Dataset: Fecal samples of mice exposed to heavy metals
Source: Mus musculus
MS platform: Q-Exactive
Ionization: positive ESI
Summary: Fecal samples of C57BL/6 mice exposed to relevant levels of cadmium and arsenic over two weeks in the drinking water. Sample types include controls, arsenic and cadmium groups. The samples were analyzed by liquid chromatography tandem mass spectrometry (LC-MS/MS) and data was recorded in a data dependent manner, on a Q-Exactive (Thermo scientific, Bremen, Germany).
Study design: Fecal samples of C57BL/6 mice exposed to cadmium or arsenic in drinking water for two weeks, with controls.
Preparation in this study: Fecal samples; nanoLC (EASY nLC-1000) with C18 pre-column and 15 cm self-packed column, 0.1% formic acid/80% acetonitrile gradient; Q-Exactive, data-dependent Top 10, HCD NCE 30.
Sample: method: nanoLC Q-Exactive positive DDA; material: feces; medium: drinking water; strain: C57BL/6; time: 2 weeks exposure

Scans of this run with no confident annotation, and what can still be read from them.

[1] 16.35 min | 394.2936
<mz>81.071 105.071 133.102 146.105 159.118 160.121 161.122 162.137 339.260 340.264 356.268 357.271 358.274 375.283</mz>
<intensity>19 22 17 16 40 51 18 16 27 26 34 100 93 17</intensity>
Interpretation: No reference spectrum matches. No confident formula. Mass differences fit 2 H2O to 358.274, 3 H2O to 340.264. Low-mass fragments fit 159.118 C12H15+, 133.102 C10H13+, 105.071 C8H9+, 81.071 C6H9+.

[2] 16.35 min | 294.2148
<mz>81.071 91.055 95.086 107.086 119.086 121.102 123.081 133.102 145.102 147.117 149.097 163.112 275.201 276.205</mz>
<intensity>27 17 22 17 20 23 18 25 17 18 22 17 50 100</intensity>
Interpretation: The ion is C18H29O3+. What was isolated is the M+1 isotope of that ion. (p = 0.95)

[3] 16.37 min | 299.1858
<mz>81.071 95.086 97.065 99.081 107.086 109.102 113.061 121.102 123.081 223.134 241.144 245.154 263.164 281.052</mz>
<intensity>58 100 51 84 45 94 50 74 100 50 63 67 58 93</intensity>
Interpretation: Peaks explained: 123.081 C8H11O+, 95.086 C7H11+. Likely formula C16H26O5 ([M+H]+, ion C16H27O5+). (p = 0.75).
Candidates for C16H26O5 [M+H]+, with the chance of each: CC1CCC2(C)C(C)C(O)OC3OC4(C)CCC1C32OO4 (0.09) | CC1CCC2C(C)C(O)OC3OC4(C)CCC1C32COO4 (0.03) | CC1CCC2C(C)C(CO)OC3OC4(C)CCC1C32OO4 (0.03) | none of these (0.85)

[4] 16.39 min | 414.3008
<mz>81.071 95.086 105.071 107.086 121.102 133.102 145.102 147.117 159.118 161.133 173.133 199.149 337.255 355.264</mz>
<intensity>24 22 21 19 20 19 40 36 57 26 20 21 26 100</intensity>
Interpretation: Tentatively Glycoursodeoxycholic acid, CC(CCC(=O)NCC(=O)O)C1CCC2C3C(O)CC4CC(O)CCC4(C)C3CCC12C or a related isomer (C26H43NO5, [M+H-2H2O]+). Likely class: Steroids and steroid derivatives. (p = 0.67).
Candidates, with the chance of each: Glycoursodeoxycholic acid, CC(CCC(=O)NCC(=O)O)C1CCC2C3C(O)CC4CC(O)CCC4(C)C3CCC12C as [M+H-2H2O]+ (0.10) | Glycohyodeoxycholic acid, CC(CCC(=O)NCC(=O)O)C1CCC2C3CC(O)C4CC(O)CCC4(C)C3CCC12C as [M+H-2H2O]+ (0.08) | CC(CCC(=O)O)C1CCC2C3C(O)CC4CC(OC(=O)CN)CCC4(C)C3CCC12C as [M+H-2H2O]+ (0.07) | CC(CCC(=O)NCC(=O)O)C1CCC2C3CC=C4CC(O)CCC4(C)C3CCC12C as [M+H-H2O]+ (0.04) | none of these (0.71)

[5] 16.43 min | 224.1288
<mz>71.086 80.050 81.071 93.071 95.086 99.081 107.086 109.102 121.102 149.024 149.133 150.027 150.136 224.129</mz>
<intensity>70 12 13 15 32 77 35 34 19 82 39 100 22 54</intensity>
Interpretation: Tentative composition C12H18NO3+. (p = 0.81)

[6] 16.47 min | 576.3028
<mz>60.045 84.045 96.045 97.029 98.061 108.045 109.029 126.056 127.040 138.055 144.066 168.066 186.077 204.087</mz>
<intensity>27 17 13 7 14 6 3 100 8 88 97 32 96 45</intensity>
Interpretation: Tentative composition C27H46NO12+. (p = 0.75)

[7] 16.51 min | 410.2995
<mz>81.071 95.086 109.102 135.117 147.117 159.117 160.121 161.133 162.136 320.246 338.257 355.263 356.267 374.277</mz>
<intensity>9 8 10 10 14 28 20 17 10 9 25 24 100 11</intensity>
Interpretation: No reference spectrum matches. No confident formula. Low-mass fragments fit 161.133 C12H17+, 159.117 C12H15+, 147.117 C11H15+, 135.117 C10H15+, 109.102 C8H13+, 95.086 C7H11+, 81.071 C6H9+.

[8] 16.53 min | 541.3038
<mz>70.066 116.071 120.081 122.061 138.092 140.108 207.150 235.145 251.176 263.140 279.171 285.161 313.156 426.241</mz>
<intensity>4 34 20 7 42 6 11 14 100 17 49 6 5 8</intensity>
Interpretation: Fragments: 279.171 C15H23N2O3+, 263.140 C14H19N2O3+, 251.176 C14H23N2O2+, 138.092 C8H12NO+, 120.081 C8H10N+, 116.071 C5H10NO2+. Likely formula C29H40N4O6 ([M+H]+, ion C29H41N4O6+). (p = 0.74)

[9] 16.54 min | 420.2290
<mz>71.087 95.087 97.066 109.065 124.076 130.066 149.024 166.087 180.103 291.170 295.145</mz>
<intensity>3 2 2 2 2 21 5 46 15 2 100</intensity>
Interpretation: Fragments: 295.145 C18H19N2O2+, 166.087 C9H12NO2+, 130.066 C9H8N+. Tentative composition C25H30N3O3+. (p = 0.61)

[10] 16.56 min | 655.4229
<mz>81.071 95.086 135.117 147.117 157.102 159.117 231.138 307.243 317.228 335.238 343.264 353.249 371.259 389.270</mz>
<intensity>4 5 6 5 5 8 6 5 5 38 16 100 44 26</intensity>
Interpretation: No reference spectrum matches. Formula candidates: C39H59O8+ (100% of fragment height). Top candidate: [M+H]+ of C39H58O8. Low-mass fragments fit 159.117 C12H15+, 135.117 C10H15+.

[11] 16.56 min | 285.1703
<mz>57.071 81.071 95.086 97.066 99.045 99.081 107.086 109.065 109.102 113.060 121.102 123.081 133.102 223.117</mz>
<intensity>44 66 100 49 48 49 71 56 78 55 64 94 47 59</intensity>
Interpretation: Likely formula C15H24O5 ([M+H]+, ion C15H25O5+). (p = 0.79).
Candidates for C15H24O5 [M+H]+, with the chance of each: Dihydroartemisinin, CC1CCC2C(C)C(O)OC3OC4(C)CCC1C32OO4 (0.11) | CC1CCC2C(C)CCC3C(C)C(=O)OC(O1)C23OO (0.11) | CC1CCC2C(C)C(O)OC3OCC4(C)CC1C32OO4 (0.08) | CC1C(O)OC2OC3(C)CCC4(C)CCCC1C24OO3 (0.05) | CC1CCC2C(C)(O)COC3OC4(C)CCC1C32OO4 (0.04) | none of these (0.61)

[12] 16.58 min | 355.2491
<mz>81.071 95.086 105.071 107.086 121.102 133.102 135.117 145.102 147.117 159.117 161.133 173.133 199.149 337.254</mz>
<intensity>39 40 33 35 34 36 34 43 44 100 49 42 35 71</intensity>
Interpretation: Likely formula C20H34O5 ([M+H]+, ion C20H35O5+). (p = 0.76)

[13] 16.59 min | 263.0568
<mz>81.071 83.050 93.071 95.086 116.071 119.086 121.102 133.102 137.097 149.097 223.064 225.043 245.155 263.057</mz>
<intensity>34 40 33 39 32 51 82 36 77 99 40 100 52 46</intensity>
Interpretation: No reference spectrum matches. No confident formula. Low-mass fragments fit 119.086 C9H11+, 116.071 C5H10NO2+, 93.071 C7H9+, 83.050 C5H7O+.

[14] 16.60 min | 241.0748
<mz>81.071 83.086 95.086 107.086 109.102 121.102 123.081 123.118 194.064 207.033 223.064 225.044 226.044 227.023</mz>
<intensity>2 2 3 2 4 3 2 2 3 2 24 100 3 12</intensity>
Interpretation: Likely siloxane background ion. (p = 0.95)

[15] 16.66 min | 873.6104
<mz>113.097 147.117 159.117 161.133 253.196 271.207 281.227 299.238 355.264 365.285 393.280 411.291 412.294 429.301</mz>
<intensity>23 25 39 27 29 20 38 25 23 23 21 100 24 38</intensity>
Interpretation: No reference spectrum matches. No confident formula. Low-mass fragments fit 161.133 C12H17+, 159.117 C12H15+, 147.117 C11H15+, 113.097 C7H13O+.
